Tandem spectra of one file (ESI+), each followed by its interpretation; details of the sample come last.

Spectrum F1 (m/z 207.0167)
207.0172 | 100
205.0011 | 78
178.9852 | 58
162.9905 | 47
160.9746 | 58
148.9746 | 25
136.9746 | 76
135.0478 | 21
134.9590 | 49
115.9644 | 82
Mass differences fit C2H4 to 178.9852, C2H6O to 160.9746. Formula: undetermined. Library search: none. Energy setting: 20.

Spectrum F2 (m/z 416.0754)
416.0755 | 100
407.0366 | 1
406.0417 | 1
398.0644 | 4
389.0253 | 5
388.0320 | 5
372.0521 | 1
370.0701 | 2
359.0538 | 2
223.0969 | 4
Mass differences fit H2O to 398.0644, CH2O2 to 370.0701. Formula: undetermined. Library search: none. Energy setting: 15.

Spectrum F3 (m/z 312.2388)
284.1725 | 15
271.0254 | 10
270.8700 | 7
248.9009 | 7
248.0090 | 25
239.1492 | 24 = C10H23O6+ (C4H11N lost)
229.0385 | 8
133.0861 | 12 = C6H13O3+ (C8H21NO3 lost)
89.0598 | 11 = C4H9O2+
74.0966 | 100
Best ion formula, uncertain: C14H34NO6+. Energy setting: 20.

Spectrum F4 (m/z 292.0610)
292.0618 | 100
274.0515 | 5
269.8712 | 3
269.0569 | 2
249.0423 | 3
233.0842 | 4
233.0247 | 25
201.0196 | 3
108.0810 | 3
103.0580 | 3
Mass differences fit H2O to 274.0515. Low-mass fragments fit 108.0810 C7H10N+. Formula: undetermined. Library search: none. Energy setting: 20.

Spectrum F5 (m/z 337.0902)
337.0893 | 75 = C14H18NaO8+ (precursor)
314.1102 | 12
296.0504 | 11 = C11H13NaO8+•
272.9891 | 16
251.0230 | 14
213.0067 | 20
199.0215 | 100 = C6H8NaO6+ (C8H10O2 lost)
194.9964 | 11
181.0107 | 16 = C6H6NaO5+ (C8H12O3 lost)
161.0576 | 31 = C8H10NaO2+ (C6H8O6 lost)
Best ion formula, uncertain: C14H18NaO8+. Energy setting: 20.

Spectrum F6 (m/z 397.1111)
397.1109 | 79 = C16H22NaO10+ (precursor)
379.1008 | 3
355.0333 | 4
337.0212 | 2
252.0182 | 2
238.0060 | 2
221.1160 | 3
221.0788 | 100 = C10H14NaO4+ (C6H8O6 lost)
221.0448 | 2
144.0446 | 5
Best ion formula, uncertain: C16H22NaO10+. Energy setting: 20.

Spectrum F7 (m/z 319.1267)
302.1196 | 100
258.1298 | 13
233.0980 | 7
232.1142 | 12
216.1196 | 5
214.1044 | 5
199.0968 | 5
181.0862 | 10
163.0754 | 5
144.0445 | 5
The ion is C14H20N2NaO5+. This scan alone may not settle the call. Some main peaks are unassigned, so the spectrum may be mixed. Energy setting: 20.

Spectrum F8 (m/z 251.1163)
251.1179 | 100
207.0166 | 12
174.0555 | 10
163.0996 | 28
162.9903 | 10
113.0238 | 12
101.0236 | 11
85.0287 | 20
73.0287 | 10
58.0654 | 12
Low-mass fragments fit 101.0236 C4H5O3+, 85.0287 C4H5O2+, 73.0287 C3H5O2+, 58.0654 C3H8N+. Formula: undetermined. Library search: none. Energy setting: 20.

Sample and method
Source given for the study: Homo sapiens
Project: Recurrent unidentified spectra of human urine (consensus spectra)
